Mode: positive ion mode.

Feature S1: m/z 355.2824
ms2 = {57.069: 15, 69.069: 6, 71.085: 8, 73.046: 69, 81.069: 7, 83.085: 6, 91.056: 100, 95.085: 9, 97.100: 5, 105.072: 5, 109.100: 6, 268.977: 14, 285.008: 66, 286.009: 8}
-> Reads as siloxane background ion. RT = 774 s

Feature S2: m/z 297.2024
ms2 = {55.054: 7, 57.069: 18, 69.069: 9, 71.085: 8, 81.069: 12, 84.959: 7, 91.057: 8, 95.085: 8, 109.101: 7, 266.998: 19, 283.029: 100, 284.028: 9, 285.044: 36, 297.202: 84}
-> Likely formula C15H30O4 ([M+Na]+, ion C15H30NaO4+). RT = 774 s

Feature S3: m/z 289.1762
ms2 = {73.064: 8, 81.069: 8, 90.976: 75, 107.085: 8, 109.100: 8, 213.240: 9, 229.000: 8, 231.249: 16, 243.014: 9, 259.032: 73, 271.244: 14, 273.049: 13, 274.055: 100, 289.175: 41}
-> By mass alone: 109.100 C8H13+, 107.085 C8H11+, 81.069 C6H9+, 73.064 C4H9O+. Formula: undetermined. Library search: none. RT = 775 s

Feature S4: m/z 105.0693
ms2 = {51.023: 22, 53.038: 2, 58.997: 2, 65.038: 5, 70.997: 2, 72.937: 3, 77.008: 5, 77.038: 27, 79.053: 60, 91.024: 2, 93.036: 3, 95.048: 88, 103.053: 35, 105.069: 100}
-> Ion formula C8H9+; adduct and structure open. RT = 775 s

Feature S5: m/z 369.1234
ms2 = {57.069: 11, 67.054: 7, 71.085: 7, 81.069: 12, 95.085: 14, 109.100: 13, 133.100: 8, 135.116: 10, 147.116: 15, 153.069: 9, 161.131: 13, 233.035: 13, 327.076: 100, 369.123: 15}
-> Mass differences fit C3H6 to 327.076. Formula candidates: C21H22O4P+, score 0.83; C22H22ClO3+, score 0.11. Top candidate: [M+H]+ of C21H21O4P. Assuming C21H22O4P+: main product ions: 327.076 C18H16O4P+, 233.035 C12H10O3P+, 161.131 C12H17+, 153.069 C12H9+, 147.116 C11H15+, 135.116 C10H15+, 133.100 C10H13+, 109.100 C8H13+, 95.085 C7H11+, 81.069 C6H9+, 71.085 C5H11+, 67.054 C5H7+, 57.069 C4H9+. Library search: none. RT = 777 s

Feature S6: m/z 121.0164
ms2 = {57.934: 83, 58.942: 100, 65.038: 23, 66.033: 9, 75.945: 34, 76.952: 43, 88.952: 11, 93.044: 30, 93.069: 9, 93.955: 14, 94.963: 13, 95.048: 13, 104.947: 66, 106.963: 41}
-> Reads as inorganic or metal-containing ion. RT = 780 s

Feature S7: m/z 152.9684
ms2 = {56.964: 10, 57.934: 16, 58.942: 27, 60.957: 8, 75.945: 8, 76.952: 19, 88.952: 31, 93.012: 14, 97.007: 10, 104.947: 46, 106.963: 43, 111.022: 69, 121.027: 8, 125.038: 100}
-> Mass differences fit CH2O2 to 106.963, CH2O2 + H2O to 88.952. Formula: undetermined. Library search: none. RT = 782 s

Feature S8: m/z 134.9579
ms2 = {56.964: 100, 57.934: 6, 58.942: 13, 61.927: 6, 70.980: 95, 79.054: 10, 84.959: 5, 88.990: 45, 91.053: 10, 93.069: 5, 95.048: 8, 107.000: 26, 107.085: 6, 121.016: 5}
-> Formula: undetermined. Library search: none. RT = 782 s

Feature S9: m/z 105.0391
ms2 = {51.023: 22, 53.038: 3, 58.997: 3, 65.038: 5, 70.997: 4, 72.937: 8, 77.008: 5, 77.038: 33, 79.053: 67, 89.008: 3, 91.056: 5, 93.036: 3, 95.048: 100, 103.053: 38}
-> Formula: undetermined. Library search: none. RT = 782 s

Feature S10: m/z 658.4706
ms2 = {81.069: 4, 89.059: (19, "C4H9O2+"), 117.960: 3, 133.085: (8, "C6H13O3+"), 148.037: 3, 227.199: (100, "C14H27O2+"), 228.203: 78, 262.840: 4, 323.159: 6, 358.187: 4}
-> [M+NH4]+ of C32H64O12; a weak lead is CCCCCCCCCCCC(=O)OCCOCCOCCOCCOCCOCCOCCOCCOCCOCCO or something close to it. RT = 784 s.
Structure candidates for C32H64O12 [M+NH4]+, most likely first: CCCCCCCCCCCC(=O)OCCOCCOCCOCCOCCOCCOCCOCCOCCOCCO (0.69); other (0.31)

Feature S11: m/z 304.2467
ms2 = {55.054: (11, "C4H7+"), 56.057: 4, 57.069: 2, 69.069: (100, "C5H9+"), 70.073: 44, 71.048: (5, "C4H7O+"), 83.085: 4, 111.116: (91, "C8H15+"), 112.119: 85, 200.171: 6}
-> Tentatively 2,2,4-Trimethyl-1,3-pentadienol diisobutyrate, CC(C)C(=O)OCC(C)(C)C(OC(=O)C(C)C)C(C)C (C16H30O4, [M+NH4]+). RT = 785 s.
Structure candidates for C16H30O4 [M+NH4]+, most likely first: 2,2,4-Trimethyl-1,3-pentadienol diisobutyrate, CC(C)C(=O)OCC(C)(C)C(OC(=O)C(C)C)C(C)C (0.50); 2,4,4-trimethylpentane-1,3-diyl bis(2-methylpropanoate), CC(C)C(=O)OCC(C)C(OC(=O)C(C)C)C(C)(C)C (0.05); (3-butanoyloxy-2,2,4-trimethylpentyl) butanoate, CCCC(=O)OCC(C)(C)C(OC(=O)CCC)C(C)C (0.04); other (0.41)

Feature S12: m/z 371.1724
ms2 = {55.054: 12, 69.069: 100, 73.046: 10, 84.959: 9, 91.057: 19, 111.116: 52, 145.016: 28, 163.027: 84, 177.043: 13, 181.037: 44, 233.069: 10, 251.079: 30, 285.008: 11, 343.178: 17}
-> Mass differences fit CO to 343.178. By mass alone: 111.116 C8H15+, 69.069 C5H9+, 55.054 C4H7+. Formula candidates: C16H27N4O4S+, score 0.21; C24H23N2O2+, score 0.16. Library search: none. RT = 785 s

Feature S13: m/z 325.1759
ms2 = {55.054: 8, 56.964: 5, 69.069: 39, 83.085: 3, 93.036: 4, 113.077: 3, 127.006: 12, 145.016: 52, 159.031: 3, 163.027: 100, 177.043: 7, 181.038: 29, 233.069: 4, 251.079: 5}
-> Ion formula C16H30KO4+; adduct and structure open. This ion alone may not settle the call. Some main peaks are unassigned, so the spectrum may be mixed. RT = 786 s

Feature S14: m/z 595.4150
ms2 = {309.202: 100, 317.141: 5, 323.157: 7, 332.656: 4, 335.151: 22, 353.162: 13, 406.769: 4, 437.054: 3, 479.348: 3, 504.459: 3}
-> [2M+Na]+ of C16H30O4, probably 2,2,4-Trimethyl-1,3-pentadienol diisobutyrate, CC(C)C(=O)OCC(C)(C)C(OC(=O)C(C)C)C(C)C. This ion alone may not settle the call. RT = 786 s

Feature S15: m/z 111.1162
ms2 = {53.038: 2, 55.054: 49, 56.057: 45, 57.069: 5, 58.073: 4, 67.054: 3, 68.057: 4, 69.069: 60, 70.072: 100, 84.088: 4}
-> Ion formula C8H15+; adduct and structure open. Some main peaks are unassigned, so the spectrum may be mixed. RT = 786 s

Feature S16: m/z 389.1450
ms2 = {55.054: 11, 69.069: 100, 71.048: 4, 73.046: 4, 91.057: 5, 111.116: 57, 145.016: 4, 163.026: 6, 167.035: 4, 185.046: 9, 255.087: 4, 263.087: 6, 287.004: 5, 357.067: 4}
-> By mass alone: 111.116 C8H15+, 69.069 C5H9+, 55.054 C4H7+. Formula: undetermined. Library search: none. RT = 786 s

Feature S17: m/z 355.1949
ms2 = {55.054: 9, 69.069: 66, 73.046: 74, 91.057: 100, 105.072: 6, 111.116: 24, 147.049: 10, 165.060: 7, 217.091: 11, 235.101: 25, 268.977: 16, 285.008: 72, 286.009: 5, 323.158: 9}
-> Reads as metal adduct ion. RT = 786 s

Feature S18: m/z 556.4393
ms2 = {57.069: (5, "C4H9+"), 59.049: (6, "C3H7O+"), 71.085: 4, 85.101: 2, 87.043: 3, 89.059: (100, "C4H9O2+"), 133.085: (64, "C6H13O3+"), 177.111: (22, "C8H17O4+"), 221.137: 3, 283.261: 2, 323.158: 3, 371.226: (23, "C16H35O9+")}
-> Likely Octaethylene glycol monododecyl ether, CCCCCCCCCCCCOCCOCCOCCOCCOCCOCCOCCOCCO or a close isomer (C28H58O9, [M+NH4]+). RT = 787 s.
Structure candidates for C28H58O9 [M+NH4]+, most likely first: Octaethylene glycol monododecyl ether, CCCCCCCCCCCCOCCOCCOCCOCCOCCOCCOCCOCCO (0.74); other (0.26)

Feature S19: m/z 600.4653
ms2 = {57.069: (10, "C4H9+"), 67.054: (13, "C5H7+"), 71.085: (8, "C5H11+"), 81.069: (14, "C6H9+"), 85.101: (6, "C6H13+"), 87.043: (6, "C4H7O2+"), 89.059: (100, "C4H9O2+"), 95.085: (10, "C7H11+"), 109.100: (8, "C8H13+"), 123.116: (5, "C9H15+"), 133.085: (61, "C6H13O3+"), 156.835: 5, 177.111: (20, "C8H17O4+"), 415.253: 15}
-> Likely Polidocanol, CCCCCCCCCCCCOCCOCCOCCOCCOCCOCCOCCOCCOCCO or a close isomer (C30H62O10, [M+NH4]+). Class: Organooxygen compounds. RT = 787 s.
Structure candidates for C30H62O10 [M+NH4]+, most likely first: Polidocanol, CCCCCCCCCCCCOCCOCCOCCOCCOCCOCCOCCOCCOCCO (0.82); other (0.18)

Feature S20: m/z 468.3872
ms2 = {57.069: (15, "C4H9+"), 67.054: (9, "C5H7+"), 71.085: (8, "C5H11+"), 81.069: 4, 85.100: (7, "C6H13+"), 89.059: 100, 95.085: (9, "C7H11+"), 96.088: 5, 109.100: (12, "C8H13+"), 133.085: 65, 177.111: 19, 195.121: 4, 239.148: (4, "C10H23O6+"), 283.174: (46, "C12H27O7+")}
-> Likely formula C24H50O7 ([M+NH4]+, ion C24H54NO7+). Class: Organooxygen compounds. RT = 788 s.
Structure candidates for C24H50O7 [M+NH4]+, most likely first: Hexaethylene glycol monododecyl ether, CCCCCCCCCCCCOCCOCCOCCOCCOCCOCCO (0.38); CCCCCCCCCCC(C)OCCOCCOCCOCCOCCOCCO (in silico) (0.05); other (0.57)

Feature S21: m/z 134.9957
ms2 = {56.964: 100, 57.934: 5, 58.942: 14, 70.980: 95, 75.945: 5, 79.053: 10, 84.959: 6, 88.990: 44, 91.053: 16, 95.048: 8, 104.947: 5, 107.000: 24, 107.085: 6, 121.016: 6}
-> Likely calcium adduct ion: CaC2H7O4+. RT = 788 s

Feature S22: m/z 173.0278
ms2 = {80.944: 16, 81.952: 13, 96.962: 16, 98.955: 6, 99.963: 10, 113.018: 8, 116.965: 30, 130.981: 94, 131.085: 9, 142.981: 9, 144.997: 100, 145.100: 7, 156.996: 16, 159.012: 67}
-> Mass differences fit C2H4 to 144.997, C3H6 to 130.981, C4H8 to 116.965. Formula: undetermined. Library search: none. RT = 788 s

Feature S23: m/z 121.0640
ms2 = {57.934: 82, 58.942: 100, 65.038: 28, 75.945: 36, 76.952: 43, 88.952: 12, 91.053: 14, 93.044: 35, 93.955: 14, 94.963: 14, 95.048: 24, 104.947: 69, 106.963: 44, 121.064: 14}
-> Tentative composition C8H9O+. Some main peaks are unassigned, so the spectrum may be mixed. RT = 788 s

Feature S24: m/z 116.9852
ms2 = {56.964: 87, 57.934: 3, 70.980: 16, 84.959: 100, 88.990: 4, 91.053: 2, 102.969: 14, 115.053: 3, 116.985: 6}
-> Reads as inorganic or metal-containing ion. RT = 788 s

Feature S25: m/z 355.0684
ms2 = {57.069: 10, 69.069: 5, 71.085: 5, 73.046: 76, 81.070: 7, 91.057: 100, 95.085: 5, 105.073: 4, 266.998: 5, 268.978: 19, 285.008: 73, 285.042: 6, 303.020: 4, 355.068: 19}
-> Reads as siloxane background ion. RT = 791 s

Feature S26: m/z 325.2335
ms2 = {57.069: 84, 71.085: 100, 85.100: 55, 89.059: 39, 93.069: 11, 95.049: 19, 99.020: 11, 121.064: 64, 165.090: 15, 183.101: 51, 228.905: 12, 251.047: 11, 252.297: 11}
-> By mass alone: 95.049 C6H7O+, 93.069 C7H9+, 89.059 C4H9O2+, 85.100 C6H13+, 71.085 C5H11+, 57.069 C4H9+. Possible markers: 89.059 (polyethylene glycol unit). Formula candidates: C17H34NaO4+, score 0.15. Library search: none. RT = 791 s

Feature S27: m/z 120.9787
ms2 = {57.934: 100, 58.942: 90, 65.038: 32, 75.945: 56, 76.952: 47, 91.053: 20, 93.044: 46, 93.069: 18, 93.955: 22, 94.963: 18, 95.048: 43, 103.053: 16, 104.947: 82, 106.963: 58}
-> Reads as inorganic or metal-containing ion. RT = 791 s

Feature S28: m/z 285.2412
ms2 = {55.054: (14, "C4H7+"), 57.033: (42, "C3H5O+"), 57.069: (100, "C4H9+"), 67.054: (13, "C5H7+"), 69.069: (23, "C5H9+"), 71.085: (63, "C5H11+"), 81.069: (25, "C6H9+"), 83.085: (10, "C6H11+"), 85.100: (30, "C6H13+"), 95.085: (32, "C7H11+"), 97.100: (9, "C7H13+"), 109.100: (15, "C8H13+"), 229.215: (7, "C14H29O2+ (loss of C3H4O)"), 285.241: (41, "precursor")}
-> Likely formula C17H34O4 ([M+H-H2O]+, ion C17H33O3+). Class: Glycerolipids. RT = 792 s

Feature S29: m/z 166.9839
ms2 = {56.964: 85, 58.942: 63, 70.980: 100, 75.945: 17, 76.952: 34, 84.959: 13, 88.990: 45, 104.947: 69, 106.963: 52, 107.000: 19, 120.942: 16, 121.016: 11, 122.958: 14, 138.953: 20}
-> Reads as inorganic or metal-containing ion. RT = 792 s

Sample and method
Acquired on: Orbitrap Fusion Lumos
Study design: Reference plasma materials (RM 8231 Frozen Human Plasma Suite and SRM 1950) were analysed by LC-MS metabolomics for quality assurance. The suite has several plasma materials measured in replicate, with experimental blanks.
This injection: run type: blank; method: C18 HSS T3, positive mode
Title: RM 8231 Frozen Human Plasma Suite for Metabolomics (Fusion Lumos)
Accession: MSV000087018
